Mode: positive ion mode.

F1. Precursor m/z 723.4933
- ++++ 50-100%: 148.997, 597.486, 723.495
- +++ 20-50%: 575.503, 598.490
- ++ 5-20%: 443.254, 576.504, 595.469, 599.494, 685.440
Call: [M+Na]+ of C39H73O8P; a weak lead is CCCCCC=CCC=CCCCCCCCC(=O)OCC(COP(=O)(O)OCC)OC(=O)CCCCCCCCCCCCCCC or something close to it. Class: Glycerophospholipids. Observed at 12.6 min.
Peak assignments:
723.495 C39H73NaO8P+ precursor
148.997 C2H7NaO4P+
Candidates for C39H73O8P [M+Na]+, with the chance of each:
1-palmitoyl-2-linoleoyl-glycero-3-phosphoethanol, CCCCCC=CCC=CCCCCCCCC(=O)OC(COC(=O)CCCCCCCCCCCCCCC)COP(=O)(O)OCC, p=0.30
CCCCCC=CCC=CCCCCCCCC(=O)OCC(COP(=O)(O)OCC)OC(=O)CCCCCCCCCCCCCCC, p=0.20
CCCCCC=CCC=CCCCCCCCC(=O)OC(COC(=O)C(C)CCCCCCCCCCCCC)COP(=O)(O)OCC, p=0.04
something else, p=0.46

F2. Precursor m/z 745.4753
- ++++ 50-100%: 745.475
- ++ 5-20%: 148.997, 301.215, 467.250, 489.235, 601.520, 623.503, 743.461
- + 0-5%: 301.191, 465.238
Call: C41H71NaO8P+; most likely C41H71O8P as [M+Na]+. No structure assigned. This scan alone may not settle the call. Observed at 12.7 min.
Peak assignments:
745.475 C41H71NaO8P+ precursor
623.503 C39H68NaO4+
601.520 C39H69O4+
489.235 C25H39NaO6P+
148.997 C2H7NaO4P+
Candidates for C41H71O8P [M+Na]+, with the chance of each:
CCC=CCC=CCC=CCCCCCCCC(=O)OC(COC(=O)CCCCCCCC=CCC=CCCCCC)COP(=O)(O)OCC, p=0.30
something else, p=0.70

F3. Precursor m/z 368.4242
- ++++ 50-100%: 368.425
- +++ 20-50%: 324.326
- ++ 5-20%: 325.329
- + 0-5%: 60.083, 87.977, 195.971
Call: Ion formula probably C25H54N+. This scan alone may not settle the call. Observed at 13.0 min.

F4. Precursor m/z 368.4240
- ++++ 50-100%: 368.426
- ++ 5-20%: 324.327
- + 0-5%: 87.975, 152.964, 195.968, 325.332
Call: Ion formula probably C25H54N+. Observed at 12.9 min.

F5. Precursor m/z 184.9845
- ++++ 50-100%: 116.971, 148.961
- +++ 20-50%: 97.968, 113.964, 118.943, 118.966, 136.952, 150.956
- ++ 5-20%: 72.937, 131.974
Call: Likely inorganic or metal-containing ion. Observed at 13.3 min.

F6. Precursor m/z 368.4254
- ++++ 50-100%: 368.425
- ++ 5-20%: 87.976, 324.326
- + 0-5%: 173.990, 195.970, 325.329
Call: Ion formula probably C25H54N+. Observed at 12.8 min.

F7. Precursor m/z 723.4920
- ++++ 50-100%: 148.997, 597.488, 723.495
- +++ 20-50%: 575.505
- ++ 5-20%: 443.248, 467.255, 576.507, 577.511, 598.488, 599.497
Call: [M+Na]+ of C39H73O8P; a weak lead is CCCCCC=CCC=CCCCCCCCC(=O)OCC(COP(=O)(O)OCC)OC(=O)CCCCCCCCCCCCCCC or something close to it. Class: Glycerophospholipids. Observed at 13.1 min.
Peak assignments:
723.495 C39H73NaO8P+ precursor
599.497 C37H68NaO4+
575.505 C37H67O4+
443.248 C21H41NaO6P+
148.997 C2H7NaO4P+
Candidates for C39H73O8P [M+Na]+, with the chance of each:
1-palmitoyl-2-linoleoyl-glycero-3-phosphoethanol, CCCCCC=CCC=CCCCCCCCC(=O)OC(COC(=O)CCCCCCCCCCCCCCC)COP(=O)(O)OCC, p=0.30
CCCCCC=CCC=CCCCCCCCC(=O)OCC(COP(=O)(O)OCC)OC(=O)CCCCCCCCCCCCCCC, p=0.20
CCCCCC=CCC=CCCCCCCCC(=O)OC(COC(=O)C(C)CCCCCCCCCCCCC)COP(=O)(O)OCC, p=0.04
something else, p=0.46

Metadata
Source given for the study: food metagenome
Acquired on: maXis
Material: food
Method: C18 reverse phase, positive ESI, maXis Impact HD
Extract: ethanol-water
Study: GFOP - Food - Plate1-26;28
Tags: Food, Global FoodOmics, GFOP, Beverage
